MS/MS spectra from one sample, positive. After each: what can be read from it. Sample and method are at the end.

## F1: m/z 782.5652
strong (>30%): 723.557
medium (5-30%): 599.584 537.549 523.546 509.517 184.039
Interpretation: Likely the lipid PC 34:1 (C42H82NO8P, [M+Na]+). This scan alone may not settle the call. Confidence 0.89. RT 3910 s.

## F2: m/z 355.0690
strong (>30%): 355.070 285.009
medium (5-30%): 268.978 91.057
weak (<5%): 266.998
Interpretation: Likely siloxane background ion. Confidence 0.95. RT 3885 s.

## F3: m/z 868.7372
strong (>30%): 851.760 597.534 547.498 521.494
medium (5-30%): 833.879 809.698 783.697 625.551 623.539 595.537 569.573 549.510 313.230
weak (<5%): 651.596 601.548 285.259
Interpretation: Tentative composition C55H98NO6+. RT 3867 s.

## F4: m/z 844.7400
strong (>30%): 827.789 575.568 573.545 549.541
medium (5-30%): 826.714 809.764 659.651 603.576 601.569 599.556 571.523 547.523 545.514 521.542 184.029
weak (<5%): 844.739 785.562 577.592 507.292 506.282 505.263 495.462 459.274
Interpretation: The ion is C53H98NO6+. This scan alone may not settle the call. RT 3913 s.

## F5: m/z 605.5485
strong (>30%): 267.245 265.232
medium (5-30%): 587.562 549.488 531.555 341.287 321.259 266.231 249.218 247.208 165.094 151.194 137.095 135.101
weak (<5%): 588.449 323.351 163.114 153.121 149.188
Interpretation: Tentative composition C39H73O4+. This scan alone may not settle the call. RT 3923 s.

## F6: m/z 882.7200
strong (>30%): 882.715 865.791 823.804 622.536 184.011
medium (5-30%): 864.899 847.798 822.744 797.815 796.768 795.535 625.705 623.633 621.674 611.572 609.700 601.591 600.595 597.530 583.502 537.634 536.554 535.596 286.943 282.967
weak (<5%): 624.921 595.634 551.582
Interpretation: Tentative composition C52H99NO7P+. The selected precursor is its M+2 isotope peak. RT 3880 s.

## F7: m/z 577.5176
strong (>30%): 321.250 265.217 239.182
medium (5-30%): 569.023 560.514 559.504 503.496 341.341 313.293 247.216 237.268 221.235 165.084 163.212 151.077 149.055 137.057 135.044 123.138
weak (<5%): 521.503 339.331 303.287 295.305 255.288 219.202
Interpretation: Main product ions: 341.341 C22H45O2+, 135.044 C8H7O2+. Tentative composition C37H69O4+. RT 3907 s.

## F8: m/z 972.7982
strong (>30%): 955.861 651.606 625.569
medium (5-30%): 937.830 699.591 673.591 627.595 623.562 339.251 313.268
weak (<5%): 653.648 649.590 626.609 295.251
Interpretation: Peaks explained: 651.606 C45H79O2+, 625.569 C46H73+. Tentative composition C63H106NO6+. Class: Glycerolipids. Confidence 0.83. RT 3939 s.

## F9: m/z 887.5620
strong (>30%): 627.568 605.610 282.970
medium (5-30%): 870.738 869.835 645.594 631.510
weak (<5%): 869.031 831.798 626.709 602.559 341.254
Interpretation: C45H85NaO13P+; most likely C45H85O13P as [M+Na]+. No structure assigned. Class: Glycerophospholipids. This scan alone may not settle the call. Confidence 0.91. RT 3941 s.

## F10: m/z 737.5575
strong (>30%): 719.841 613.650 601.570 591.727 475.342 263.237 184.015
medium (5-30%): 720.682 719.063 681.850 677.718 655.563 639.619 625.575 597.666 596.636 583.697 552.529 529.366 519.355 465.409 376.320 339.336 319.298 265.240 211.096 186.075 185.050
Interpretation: Tentative composition C42H78N2O6P+. This scan alone may not settle the call. RT 3891 s.

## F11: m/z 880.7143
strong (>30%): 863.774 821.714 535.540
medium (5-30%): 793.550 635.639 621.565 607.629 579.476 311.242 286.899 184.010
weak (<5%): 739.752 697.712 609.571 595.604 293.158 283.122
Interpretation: Tentative composition C52H99NO7P+. This scan alone may not settle the call. RT 3872 s.

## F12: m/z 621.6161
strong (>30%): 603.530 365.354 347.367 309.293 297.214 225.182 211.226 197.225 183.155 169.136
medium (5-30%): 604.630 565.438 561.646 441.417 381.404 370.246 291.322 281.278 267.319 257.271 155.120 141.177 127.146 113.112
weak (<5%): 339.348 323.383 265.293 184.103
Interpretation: Tentative composition C41H81O3+. This scan alone may not settle the call. Much of the strong signal is not assigned to this ion. RT 3884 s.

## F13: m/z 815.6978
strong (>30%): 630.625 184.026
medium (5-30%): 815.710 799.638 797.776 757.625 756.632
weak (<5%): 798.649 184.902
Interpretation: Tentative composition C47H96N2O6P+. RT 3929 s.

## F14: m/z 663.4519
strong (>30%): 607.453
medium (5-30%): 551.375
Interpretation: The ion is C42H64O4P+. This scan alone may not settle the call. Much of the strong signal is not assigned to this ion. RT 3875 s.

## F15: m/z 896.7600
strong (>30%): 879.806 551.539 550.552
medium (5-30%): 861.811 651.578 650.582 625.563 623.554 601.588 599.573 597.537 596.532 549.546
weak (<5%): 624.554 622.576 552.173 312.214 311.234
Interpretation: Tentative composition C57H100NO6+. The selected precursor is its M+2 isotope peak. RT 3917 s.

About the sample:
Organism or sample type: Homo sapiens
Instrument: LTQ Orbitrap Velos
Preparation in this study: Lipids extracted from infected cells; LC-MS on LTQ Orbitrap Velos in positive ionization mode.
Sample metadata: material: cells; time: 48 h post-infection; dose: MOI 5; strain: 2B4; treatment: mock infection; method: lipidomics, positive ionization, LTQ Orbitrap Velos
Dataset: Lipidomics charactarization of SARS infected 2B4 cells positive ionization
